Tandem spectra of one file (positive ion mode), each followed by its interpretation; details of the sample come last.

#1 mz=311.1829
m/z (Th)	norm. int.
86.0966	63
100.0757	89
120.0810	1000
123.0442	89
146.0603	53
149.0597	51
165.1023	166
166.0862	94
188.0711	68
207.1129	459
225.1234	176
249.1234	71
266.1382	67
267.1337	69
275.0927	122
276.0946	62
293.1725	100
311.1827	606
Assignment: Formula candidates: C13H23N6O3+ 0.81. Assuming C13H23N6O3+: main product ions: 225.1234 C11H17N2O3+, 207.1129 C11H15N2O2+, 165.1023 C9H13N2O+, 120.0810 C8H10N+. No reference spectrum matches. Elutes at 2.7 min.

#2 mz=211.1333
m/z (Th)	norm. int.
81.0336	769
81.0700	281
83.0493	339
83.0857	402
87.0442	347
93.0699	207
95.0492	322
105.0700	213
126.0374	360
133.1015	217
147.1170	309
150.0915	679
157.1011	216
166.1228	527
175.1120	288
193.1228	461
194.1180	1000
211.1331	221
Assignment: Precursor loses H2O to 193.1228, 2 H2O to 175.1120, 3 H2O to 157.1011, CH2O2 + H2O to 147.1170. Fragments with one fitting formula: 166.1228 C10H16NO+, 150.0915 C9H12NO+, 147.1170 C11H15+, 95.0492 C6H7O+, 87.0442 C4H7O2+, 83.0857 C6H11+, 83.0493 C5H7O+, 81.0336 C5H5O+. No formula scored well. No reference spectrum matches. Elutes at 2.8 min.

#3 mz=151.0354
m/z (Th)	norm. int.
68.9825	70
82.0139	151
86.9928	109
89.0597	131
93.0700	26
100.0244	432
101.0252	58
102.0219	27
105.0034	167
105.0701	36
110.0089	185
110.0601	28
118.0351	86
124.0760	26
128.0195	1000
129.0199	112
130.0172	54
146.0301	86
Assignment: Probably not a sample metabolite as such: magnesium adduct ion, MgC5H7N2O2+. Estimated probability 0.79. Elutes at 2.9 min.

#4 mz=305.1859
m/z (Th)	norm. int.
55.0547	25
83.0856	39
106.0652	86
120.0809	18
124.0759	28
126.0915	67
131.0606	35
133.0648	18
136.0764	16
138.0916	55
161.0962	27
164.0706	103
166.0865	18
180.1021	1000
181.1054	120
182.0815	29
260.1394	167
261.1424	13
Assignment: Composition C17H25N2O3+; not identified further. A better scan would help confirm this. Estimated probability 0.93. Elutes at 3.0 min.

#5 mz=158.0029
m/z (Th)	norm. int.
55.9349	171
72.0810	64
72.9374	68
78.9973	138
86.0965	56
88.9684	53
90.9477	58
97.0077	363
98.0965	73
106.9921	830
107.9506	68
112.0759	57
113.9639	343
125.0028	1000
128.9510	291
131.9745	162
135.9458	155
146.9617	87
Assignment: No formula scored well. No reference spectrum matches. Elutes at 3.0 min.

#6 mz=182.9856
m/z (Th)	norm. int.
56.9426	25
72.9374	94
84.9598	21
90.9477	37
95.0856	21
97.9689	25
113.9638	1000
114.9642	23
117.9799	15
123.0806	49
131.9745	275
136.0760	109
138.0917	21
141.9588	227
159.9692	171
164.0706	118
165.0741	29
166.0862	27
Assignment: Reads as inorganic or metal-containing ion. Estimated probability 0.80. Elutes at 3.0 min.

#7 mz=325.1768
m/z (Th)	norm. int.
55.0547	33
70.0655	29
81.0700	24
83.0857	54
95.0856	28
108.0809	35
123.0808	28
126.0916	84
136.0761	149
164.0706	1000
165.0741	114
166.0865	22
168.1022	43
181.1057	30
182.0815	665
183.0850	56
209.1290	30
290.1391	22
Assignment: Fragments with one fitting formula: 136.0761 C8H10NO+, 126.0916 C7H12NO+, 83.0857 C6H11+. Formula candidates: C16H25N2O5+ 0.41. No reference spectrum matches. Elutes at 3.0 min.

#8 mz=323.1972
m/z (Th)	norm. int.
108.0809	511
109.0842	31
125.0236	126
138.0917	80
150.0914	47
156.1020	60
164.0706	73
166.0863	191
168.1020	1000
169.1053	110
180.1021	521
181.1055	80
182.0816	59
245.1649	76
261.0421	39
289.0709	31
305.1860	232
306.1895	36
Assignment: Precursor loses H2O to 305.1860. Fragments: 180.1021 C10H14NO2+, 168.1020 C9H14NO2+. Best ion formula, uncertain: C17H27N2O4+. Estimated probability 0.64. Elutes at 3.0 min.

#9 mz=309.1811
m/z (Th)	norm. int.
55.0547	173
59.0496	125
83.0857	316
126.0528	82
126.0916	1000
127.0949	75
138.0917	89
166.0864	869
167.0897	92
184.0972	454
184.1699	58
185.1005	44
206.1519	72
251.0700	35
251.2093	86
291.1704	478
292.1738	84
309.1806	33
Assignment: Precursor loses H2O to 291.1704. Best ion formula, uncertain: C16H25N2O4+. A better scan would help confirm this. Estimated probability 0.89. Elutes at 3.1 min.

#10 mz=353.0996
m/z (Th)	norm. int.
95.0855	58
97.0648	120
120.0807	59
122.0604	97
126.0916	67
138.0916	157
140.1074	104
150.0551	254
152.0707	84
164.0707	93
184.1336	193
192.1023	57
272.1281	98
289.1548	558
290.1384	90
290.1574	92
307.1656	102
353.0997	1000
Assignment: Fragments with one fitting formula: 152.0707 C8H10NO2+, 140.1074 C8H14NO+, 138.0916 C8H12NO+, 126.0916 C7H12NO+, 122.0604 C7H8NO+, 120.0807 C8H10N+, 97.0648 C6H9O+, 95.0855 C7H11+. Formula candidates: C16H21N2O3S2+ 0.09. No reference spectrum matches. Elutes at 3.2 min.

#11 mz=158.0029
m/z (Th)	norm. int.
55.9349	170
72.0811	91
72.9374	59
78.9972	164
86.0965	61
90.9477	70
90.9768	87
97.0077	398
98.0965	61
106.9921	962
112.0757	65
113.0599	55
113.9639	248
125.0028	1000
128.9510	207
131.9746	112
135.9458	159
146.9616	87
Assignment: No formula scored well. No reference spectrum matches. Elutes at 3.3 min.

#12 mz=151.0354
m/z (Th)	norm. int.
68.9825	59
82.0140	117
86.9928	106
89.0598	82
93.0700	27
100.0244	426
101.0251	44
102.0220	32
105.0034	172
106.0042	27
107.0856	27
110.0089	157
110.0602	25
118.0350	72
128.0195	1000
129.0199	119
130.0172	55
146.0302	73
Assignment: Probably not a sample metabolite as such: magnesium adduct ion, MgC5H7N2O2+. Estimated probability 0.79. Elutes at 3.4 min.

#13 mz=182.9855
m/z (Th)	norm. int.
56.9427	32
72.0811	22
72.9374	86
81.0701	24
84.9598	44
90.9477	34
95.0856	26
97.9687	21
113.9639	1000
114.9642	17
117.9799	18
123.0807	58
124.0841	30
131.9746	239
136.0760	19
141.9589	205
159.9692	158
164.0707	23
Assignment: Reads as inorganic or metal-containing ion. Estimated probability 0.80. Elutes at 3.4 min.

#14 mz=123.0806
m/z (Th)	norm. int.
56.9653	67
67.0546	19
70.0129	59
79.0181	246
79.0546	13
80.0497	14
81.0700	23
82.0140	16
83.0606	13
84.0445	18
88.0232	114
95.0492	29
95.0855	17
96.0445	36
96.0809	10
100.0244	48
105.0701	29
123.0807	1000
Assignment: Precursor loses H2O to 105.0701, C2H4 to 95.0492. Main product ions: 105.0701 C8H9+, 95.0492 C6H7O+, 79.0181 C5H3O+. Composition C8H11O+; not identified further. Possibly formed in the source. Elutes at 3.5 min.

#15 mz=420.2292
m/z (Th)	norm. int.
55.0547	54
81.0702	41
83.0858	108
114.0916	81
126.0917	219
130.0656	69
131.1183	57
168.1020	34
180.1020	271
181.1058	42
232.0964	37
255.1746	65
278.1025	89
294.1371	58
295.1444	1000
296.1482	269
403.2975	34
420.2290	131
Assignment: Assigned ions: 295.1444 C18H19N2O2+, 180.1020 C10H14NO2+, 126.0917 C7H12NO+. Best ion formula, uncertain: C25H30N3O3+. Estimated probability 0.71. Elutes at 3.5 min.

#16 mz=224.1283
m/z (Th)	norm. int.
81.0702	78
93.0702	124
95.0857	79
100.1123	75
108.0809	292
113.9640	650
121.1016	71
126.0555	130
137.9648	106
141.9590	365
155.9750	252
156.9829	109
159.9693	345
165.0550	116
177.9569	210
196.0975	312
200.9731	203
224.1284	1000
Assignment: Precursor loses C2H4 to 196.0975, C3H9N to 165.0550, C5H7NO3 to 95.0857. Peaks explained: 196.0975 C10H14NO3+, 126.0555 C6H8NO2+, 108.0809 C7H10N+, 93.0702 C7H9+. Best ion formula, uncertain: C12H18NO3+. Some main peaks are unassigned, so the spectrum may be mixed. Elutes at 3.5 min.

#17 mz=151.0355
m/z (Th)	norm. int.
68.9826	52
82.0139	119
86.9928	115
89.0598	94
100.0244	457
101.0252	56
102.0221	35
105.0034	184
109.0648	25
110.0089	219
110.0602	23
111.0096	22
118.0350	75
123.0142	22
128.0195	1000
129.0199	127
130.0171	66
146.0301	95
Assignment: Probably not a sample metabolite as such: magnesium adduct ion, MgC5H7N2O2+. Estimated probability 0.79. Elutes at 3.5 min.

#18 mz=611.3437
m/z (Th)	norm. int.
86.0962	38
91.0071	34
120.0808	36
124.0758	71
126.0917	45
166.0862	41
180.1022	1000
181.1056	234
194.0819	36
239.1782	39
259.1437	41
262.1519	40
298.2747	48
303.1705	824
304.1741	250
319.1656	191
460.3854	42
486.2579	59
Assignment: Assigned ions: 319.1656 C17H23N2O4+, 303.1705 C17H23N2O3+, 180.1022 C10H14NO2+, 124.0758 C7H10NO+. Ion C33H47N4O7+, likely [M+H]+ of C33H46N4O7; structure open. Estimated probability 0.82. Elutes at 3.6 min.

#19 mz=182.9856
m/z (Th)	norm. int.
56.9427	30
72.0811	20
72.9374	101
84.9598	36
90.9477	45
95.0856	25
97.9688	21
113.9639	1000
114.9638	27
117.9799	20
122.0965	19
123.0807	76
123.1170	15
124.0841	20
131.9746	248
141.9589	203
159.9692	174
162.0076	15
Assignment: Reads as inorganic or metal-containing ion. Estimated probability 0.80. Elutes at 3.6 min.

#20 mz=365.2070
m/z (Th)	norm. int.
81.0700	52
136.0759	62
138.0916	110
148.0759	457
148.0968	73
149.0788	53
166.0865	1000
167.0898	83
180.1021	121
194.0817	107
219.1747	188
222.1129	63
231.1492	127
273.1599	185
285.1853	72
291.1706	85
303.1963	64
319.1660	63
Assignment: Best ion formula, uncertain: C19H29N2O5+. Estimated probability 0.75. Elutes at 3.6 min.

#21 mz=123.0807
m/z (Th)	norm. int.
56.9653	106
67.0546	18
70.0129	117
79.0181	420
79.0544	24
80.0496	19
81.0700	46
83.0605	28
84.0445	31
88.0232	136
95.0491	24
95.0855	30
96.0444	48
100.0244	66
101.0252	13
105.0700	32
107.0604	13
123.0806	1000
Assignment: Precursor loses C2H2O to 81.0700. Main product ions: 105.0700 C8H9+, 95.0855 C7H11+, 95.0491 C6H7O+, 81.0700 C6H9+, 79.0544 C6H7+, 79.0181 C5H3O+. Ion C8H11O+, likely [M+H]+ of C8H10O; structure open. Elutes at 3.7 min.

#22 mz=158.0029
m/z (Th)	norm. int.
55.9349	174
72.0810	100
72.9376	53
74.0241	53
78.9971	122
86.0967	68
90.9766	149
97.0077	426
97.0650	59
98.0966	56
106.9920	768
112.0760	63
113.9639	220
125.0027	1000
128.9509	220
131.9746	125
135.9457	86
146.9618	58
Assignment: No formula scored well. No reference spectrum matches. Elutes at 3.7 min.

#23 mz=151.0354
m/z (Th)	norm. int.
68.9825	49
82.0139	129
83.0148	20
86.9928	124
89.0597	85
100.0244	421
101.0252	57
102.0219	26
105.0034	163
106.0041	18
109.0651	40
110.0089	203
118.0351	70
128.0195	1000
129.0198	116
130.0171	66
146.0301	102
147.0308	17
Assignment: Probably not a sample metabolite as such: magnesium adduct ion, MgC5H7N2O2+. Estimated probability 0.79. Elutes at 3.7 min.

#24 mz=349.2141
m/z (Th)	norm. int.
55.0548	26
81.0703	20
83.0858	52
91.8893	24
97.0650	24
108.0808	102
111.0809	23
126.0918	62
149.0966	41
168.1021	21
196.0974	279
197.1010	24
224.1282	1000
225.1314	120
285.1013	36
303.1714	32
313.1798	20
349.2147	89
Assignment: Fragments with one fitting formula: 126.0918 C7H12NO+, 108.0808 C7H10N+, 83.0858 C6H11+. No formula scored well. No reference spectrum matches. Elutes at 3.8 min.

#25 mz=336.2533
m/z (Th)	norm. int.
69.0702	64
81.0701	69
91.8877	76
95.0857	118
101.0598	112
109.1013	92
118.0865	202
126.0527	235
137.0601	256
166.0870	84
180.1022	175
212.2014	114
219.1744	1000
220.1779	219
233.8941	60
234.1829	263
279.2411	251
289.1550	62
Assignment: Assigned ions: 219.1744 C15H23O+, 137.0601 C8H9O2+. Ion C20H34NO3+, likely [M+H]+ of C20H33NO3; structure open. Estimated probability 0.78. Elutes at 3.8 min.
